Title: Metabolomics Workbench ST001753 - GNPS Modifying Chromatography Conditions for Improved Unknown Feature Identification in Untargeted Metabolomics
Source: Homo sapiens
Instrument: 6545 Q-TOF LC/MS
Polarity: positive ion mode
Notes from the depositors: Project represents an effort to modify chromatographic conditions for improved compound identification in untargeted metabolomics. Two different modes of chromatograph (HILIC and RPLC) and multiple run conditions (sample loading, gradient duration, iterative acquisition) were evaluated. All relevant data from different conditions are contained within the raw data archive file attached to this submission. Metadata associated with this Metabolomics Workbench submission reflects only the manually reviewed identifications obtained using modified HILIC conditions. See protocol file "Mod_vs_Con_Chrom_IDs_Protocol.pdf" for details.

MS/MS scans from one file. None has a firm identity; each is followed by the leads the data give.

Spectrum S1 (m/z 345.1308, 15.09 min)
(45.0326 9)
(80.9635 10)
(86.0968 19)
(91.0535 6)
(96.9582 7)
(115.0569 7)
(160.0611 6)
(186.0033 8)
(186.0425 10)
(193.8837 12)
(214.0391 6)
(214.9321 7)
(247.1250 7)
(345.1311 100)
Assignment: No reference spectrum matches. No formula scored well. Fragments with one fitting formula: 86.0968 C5H12N+. Possible markers: 86.0968 (leucine or isoleucine immonium).

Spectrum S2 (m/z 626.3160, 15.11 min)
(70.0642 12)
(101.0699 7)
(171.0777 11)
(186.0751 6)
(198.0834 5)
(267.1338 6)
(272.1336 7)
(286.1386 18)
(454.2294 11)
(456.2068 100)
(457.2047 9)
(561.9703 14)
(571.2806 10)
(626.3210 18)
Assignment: Ion formula probably C27H44N7O10+. This spectrum alone may not be enough to confirm it.

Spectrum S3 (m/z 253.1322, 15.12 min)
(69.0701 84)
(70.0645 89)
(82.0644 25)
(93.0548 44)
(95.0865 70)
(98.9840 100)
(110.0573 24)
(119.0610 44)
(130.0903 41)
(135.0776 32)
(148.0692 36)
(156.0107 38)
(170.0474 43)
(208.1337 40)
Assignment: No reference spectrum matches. No formula scored well. Fragments with one fitting formula: 93.0548 C3H9O3+, 69.0701 C5H9+.
